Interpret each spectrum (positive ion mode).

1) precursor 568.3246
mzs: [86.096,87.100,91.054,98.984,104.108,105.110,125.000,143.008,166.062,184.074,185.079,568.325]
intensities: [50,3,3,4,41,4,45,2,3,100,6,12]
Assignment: Tentatively the lipid PC 18:1;O2 (C26H50NO10P, [M+H]+). RT = 2.7 min.
Fragment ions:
86.096: C5H12N+
98.984: H4O4P+
104.108: C5H14NO+
125.000: C2H6O4P+
184.074: C5H15NO4P+
568.325: C26H51NO10P+ (precursor)

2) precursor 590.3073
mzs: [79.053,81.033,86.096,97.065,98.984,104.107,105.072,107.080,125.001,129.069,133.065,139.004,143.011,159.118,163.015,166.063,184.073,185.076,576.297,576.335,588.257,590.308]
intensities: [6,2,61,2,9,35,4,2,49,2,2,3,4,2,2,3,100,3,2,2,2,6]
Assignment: Tentative composition C28H49NO10P+. RT = 2.9 min.
Fragment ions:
79.053: C6H7+
86.096: C5H12N+
98.984: H4O4P+
104.107: C5H14NO+
125.001: C2H6O4P+
184.073: C5H15NO4P+
590.308: C28H49NO10P+ (precursor)

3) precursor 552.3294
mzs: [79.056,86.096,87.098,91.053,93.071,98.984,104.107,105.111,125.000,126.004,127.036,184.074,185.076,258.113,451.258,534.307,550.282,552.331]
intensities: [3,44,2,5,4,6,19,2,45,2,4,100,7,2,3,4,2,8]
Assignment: Tentatively the lipid PC 18:1;O (C26H50NO9P, [M+H]+). RT = 2.8 min.
Fragment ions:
86.096: C5H12N+
91.053: C7H7+
98.984: H4O4P+
104.107: C5H14NO+
125.000: C2H6O4P+
184.074: C5H15NO4P+
552.331: C26H51NO9P+ (precursor)

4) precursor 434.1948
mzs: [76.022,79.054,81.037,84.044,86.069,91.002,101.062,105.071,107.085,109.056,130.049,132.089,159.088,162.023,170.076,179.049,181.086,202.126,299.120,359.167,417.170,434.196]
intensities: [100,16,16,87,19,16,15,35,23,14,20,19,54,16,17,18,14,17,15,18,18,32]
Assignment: C18H32N3O7S+; most likely C18H31N3O7S as [M+H]+. No structure assigned. A better scan would help confirm this. RT = 2.6 min.
Fragment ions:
76.022: C2H6NS+
79.054: C6H7+
84.044: C4H6NO+
91.002: C2H3O4+
105.071: C8H9+
107.085: C8H11+
130.049: C5H8NO3+
162.023: C5H8NO3S+
181.086: C10H13O3+
202.126: C10H20NOS+
299.120: C17H19N2OS+
359.167: C16H27N2O5S+ (loss of C2H5NO2)
417.170: C18H29N2O7S+ (loss of NH3)
434.196: C18H32N3O7S+ (precursor)
Structure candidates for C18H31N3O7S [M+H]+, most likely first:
CCCCCC(=O)CCSCC(NC(=O)CCC(N)C(=O)O)C(=O)NCC(=O)O (in silico) (13%)
CCCCCC(CC=O)SCC(NC(=O)CCC(N)C(=O)O)C(=O)NCC(=O)O (10%)
none of these (77%)

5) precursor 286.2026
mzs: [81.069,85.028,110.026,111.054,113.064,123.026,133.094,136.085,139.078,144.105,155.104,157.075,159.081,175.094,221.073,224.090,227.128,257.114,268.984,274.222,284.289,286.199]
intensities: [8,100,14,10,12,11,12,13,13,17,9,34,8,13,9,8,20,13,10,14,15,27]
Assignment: Tentative composition C15H28NO4+. RT = 2.6 min

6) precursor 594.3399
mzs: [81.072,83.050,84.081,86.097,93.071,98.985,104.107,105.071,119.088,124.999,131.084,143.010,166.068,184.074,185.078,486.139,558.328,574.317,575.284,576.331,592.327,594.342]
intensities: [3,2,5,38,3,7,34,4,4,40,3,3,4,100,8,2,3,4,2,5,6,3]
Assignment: Tentative composition C28H53NO10P+. A better scan would help confirm this. RT = 2.7 min.
Fragment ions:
84.081: C5H10N+
86.097: C5H12N+
98.985: H4O4P+
104.107: C5H14NO+
124.999: C2H6O4P+
184.074: C5H15NO4P+
576.331: C28H51NO9P+ (loss of H2O)
594.342: C28H53NO10P+ (precursor)

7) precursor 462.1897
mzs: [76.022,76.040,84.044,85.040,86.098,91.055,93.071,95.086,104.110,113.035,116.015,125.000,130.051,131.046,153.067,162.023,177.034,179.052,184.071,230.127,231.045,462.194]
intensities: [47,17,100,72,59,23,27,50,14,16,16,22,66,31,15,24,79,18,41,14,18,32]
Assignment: Small ions: 95.086 C7H11+, 93.071 C7H9+, 91.055 C7H7+, 86.098 C5H12N+, 85.040 C3H5N2O+, 84.044 C4H6NO+, 76.040 C2H6NO2+. Commonly read as 91.055 (benzyl or tropylium), 84.044 (glutamate or glutamine fragment), though other structures fit. Ranked ion formulas (unconfirmed): C19H32N3O8S+ (97% of fragment height). RT = 2.6 min

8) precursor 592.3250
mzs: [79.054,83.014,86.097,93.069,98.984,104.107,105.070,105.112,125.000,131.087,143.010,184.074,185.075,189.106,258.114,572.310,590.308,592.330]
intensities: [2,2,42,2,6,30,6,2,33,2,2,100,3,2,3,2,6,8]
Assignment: [M+H]+ of C28H50NO10P; a weak lead is 2-(prostaglandin H2)-glycero-3-phosphocholine, CCCCCC(O)C=CC1C2CC(OO2)C1CC=CCCCC(=O)OC(CO)COP(=O)([O-])OCC[N+](C)(C)C or something close to it. RT = 2.8 min.
Fragment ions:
86.097: C5H12N+
98.984: H4O4P+
104.107: C5H14NO+
105.070: C8H9+
125.000: C2H6O4P+
184.074: C5H15NO4P+
592.330: C28H51NO10P+ (precursor)
Structure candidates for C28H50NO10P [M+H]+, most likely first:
2-(prostaglandin H2)-glycero-3-phosphocholine, CCCCCC(O)C=CC1C2CC(OO2)C1CC=CCCCC(=O)OC(CO)COP(=O)([O-])OCC[N+](C)(C)C (16%)
2-(prostaglandin E2)-glycero-3-phosphocholine, CCCCCC(O)C=CC1C(O)CC(=O)C1CC=CCCCC(=O)OC(CO)COP(=O)([O-])OCC[N+](C)(C)C (12%)
none of these (72%)

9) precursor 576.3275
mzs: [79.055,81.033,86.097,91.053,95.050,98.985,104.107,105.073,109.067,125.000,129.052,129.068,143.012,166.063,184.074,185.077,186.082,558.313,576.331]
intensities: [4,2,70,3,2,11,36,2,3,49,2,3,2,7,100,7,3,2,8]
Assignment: C28H51NO9P+; most likely C28H50NO9P as [M+H]+. No structure assigned. RT = 3.0 min.
Fragment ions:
79.055: C6H7+
86.097: C5H12N+
98.985: H4O4P+
104.107: C5H14NO+
125.000: C2H6O4P+
166.063: C5H13NO3P+
184.074: C5H15NO4P+
576.331: C28H51NO9P+ (precursor)

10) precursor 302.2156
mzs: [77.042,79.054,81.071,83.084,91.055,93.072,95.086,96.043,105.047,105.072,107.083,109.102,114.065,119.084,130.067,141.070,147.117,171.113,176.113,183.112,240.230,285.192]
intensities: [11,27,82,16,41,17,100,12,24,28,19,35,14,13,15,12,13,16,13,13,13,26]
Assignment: Small ions: 114.065 C4H8N3O+, 109.102 C8H13+, 95.086 C7H11+, 91.055 C7H7+, 81.071 C6H9+, 79.054 C6H7+. Commonly read as 91.055 (benzyl or tropylium), though other structures fit. Ranked ion formulas (unconfirmed): C16H32NO2S+ (47% of fragment height). RT = 3.0 min

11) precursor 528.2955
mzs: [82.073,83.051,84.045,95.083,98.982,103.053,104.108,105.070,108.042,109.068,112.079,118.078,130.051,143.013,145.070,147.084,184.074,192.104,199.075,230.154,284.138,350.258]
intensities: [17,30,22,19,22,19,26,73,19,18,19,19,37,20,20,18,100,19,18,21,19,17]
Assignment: Small ions: 104.108 C5H14NO+, 84.045 C4H6NO+. Commonly read as 104.108 (choline), 84.045 (glutamate or glutamine fragment), though other structures fit. RT = 2.7 min

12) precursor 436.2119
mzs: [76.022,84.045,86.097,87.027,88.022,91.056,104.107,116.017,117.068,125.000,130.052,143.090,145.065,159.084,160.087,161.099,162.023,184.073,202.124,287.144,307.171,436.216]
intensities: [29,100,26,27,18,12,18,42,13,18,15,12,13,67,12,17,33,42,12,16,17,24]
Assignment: Precursor loses C5H7NO3 to 307.171. Small ions: 104.107 C5H14NO+, 86.097 C5H12N+, 84.045 C4H6NO+. Commonly read as 104.107 (choline), 84.045 (glutamate or glutamine fragment), though other structures fit. Ranked ion formulas (unconfirmed): C18H34N3O7S+ (89% of fragment height). RT = 2.6 min

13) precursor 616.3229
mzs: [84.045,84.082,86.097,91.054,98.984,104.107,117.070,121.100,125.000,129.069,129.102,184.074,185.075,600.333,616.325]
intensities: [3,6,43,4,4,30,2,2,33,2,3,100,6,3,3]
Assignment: Tentatively the lipid LPC 22:6;O3 (C30H50NO10P, [M+H]+). RT = 2.8 min.
Fragment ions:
84.082: C5H10N+
86.097: C5H12N+
104.107: C5H14NO+
125.000: C2H6O4P+
184.074: C5H15NO4P+
616.325: C30H51NO10P+ (precursor)

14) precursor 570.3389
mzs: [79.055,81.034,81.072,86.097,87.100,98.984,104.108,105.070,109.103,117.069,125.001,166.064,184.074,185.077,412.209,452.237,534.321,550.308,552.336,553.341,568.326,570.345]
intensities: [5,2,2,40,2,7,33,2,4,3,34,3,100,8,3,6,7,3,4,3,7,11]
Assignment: Small ions: 104.108 C5H14NO+, 86.097 C5H12N+. Commonly read as 104.108 (choline), though other structures fit. Ranked ion formulas (unconfirmed): C31H49NNaO7+ (89% of fragment height). RT = 2.8 min

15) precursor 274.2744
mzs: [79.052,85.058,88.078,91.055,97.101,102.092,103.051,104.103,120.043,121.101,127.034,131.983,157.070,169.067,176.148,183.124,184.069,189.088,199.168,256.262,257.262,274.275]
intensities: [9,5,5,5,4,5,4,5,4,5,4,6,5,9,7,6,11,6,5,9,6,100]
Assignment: Tentative composition C16H36NO2+. RT = 3.0 min

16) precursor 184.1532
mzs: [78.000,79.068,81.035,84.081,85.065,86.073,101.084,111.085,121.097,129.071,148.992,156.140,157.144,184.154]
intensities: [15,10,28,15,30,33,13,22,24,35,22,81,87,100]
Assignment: Likely inorganic or metal-containing ion. A better scan would help confirm this. RT = 2.8 min

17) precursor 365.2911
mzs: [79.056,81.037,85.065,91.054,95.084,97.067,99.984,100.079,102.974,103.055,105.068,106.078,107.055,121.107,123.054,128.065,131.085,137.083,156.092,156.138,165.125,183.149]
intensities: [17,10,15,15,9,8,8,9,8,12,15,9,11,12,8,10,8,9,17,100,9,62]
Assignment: Composition C20H37N4O2+; not identified further. A better scan would help confirm this. RT = 2.8 min.
Fragment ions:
79.056: C6H7+
85.065: C5H9O+
91.054: C7H7+
103.055: C8H7+
131.085: C10H11+
137.083: C6H9N4+
156.138: C9H18NO+
183.149: C10H19N2O+

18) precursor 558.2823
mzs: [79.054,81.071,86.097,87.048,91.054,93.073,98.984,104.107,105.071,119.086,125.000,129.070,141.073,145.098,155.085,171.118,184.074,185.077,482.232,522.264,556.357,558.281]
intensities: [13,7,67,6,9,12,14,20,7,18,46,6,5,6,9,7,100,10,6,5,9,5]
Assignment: Small ions: 171.118 C13H15+, 119.086 C9H11+, 105.071 C8H9+, 104.107 C5H14NO+, 86.097 C5H12N+, 81.071 C6H9+. Commonly read as 104.107 (choline), though other structures fit. RT = 2.9 min

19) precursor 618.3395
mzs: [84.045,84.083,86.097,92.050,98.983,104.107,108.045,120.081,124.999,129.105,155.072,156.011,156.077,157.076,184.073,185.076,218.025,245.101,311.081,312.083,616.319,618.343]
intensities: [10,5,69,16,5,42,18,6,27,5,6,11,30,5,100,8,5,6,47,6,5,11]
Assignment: Tentatively the lipid PC 22:4;O2 (C30H52NO10P, [M+H]+). RT = 2.7 min.
Fragment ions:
84.045: C4H6NO+
86.097: C5H12N+
92.050: C6H6N+
98.983: H4O4P+
104.107: C5H14NO+
108.045: C6H6NO+
120.081: C8H10N+
124.999: C2H6O4P+
184.073: C5H15NO4P+
245.101: C11H17O6+
618.343: C30H53NO10P+ (precursor)

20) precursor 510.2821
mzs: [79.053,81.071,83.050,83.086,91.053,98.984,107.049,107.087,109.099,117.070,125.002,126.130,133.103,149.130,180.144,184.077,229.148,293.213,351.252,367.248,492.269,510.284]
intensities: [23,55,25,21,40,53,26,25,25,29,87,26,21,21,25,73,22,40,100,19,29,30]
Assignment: Small ions: 117.070 C9H9+, 107.087 C8H11+, 83.086 C6H11+, 83.050 C5H7O+, 81.071 C6H9+. RT = 2.9 min

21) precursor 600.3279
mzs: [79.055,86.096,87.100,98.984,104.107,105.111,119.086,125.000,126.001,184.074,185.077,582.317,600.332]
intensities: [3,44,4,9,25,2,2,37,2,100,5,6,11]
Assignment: C30H51NO9P+; most likely C30H50NO9P as [M+H]+. No structure assigned. RT = 3.0 min.
Fragment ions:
86.096: C5H12N+
98.984: H4O4P+
104.107: C5H14NO+
125.000: C2H6O4P+
184.074: C5H15NO4P+
582.317: C30H49NO8P+ (loss of H2O)
600.332: C30H51NO9P+ (precursor)

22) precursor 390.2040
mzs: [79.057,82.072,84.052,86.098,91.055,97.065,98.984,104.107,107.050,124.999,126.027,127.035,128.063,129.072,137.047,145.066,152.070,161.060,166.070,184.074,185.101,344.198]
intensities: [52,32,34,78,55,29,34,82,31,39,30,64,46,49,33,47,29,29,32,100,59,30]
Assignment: Precursor loses CH2O2 to 344.198. Small ions: 104.107 C5H14NO+, 91.055 C7H7+, 86.098 C5H12N+. Commonly read as 104.107 (choline), 91.055 (benzyl or tropylium), though other structures fit. RT = 2.6 min

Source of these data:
Organism: Mus musculus
Instrument: maXis
Study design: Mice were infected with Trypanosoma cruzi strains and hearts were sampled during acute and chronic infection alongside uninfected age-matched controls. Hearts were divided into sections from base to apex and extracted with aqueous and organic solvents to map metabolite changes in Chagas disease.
Health: uninfected control
Material: heart tissue
Data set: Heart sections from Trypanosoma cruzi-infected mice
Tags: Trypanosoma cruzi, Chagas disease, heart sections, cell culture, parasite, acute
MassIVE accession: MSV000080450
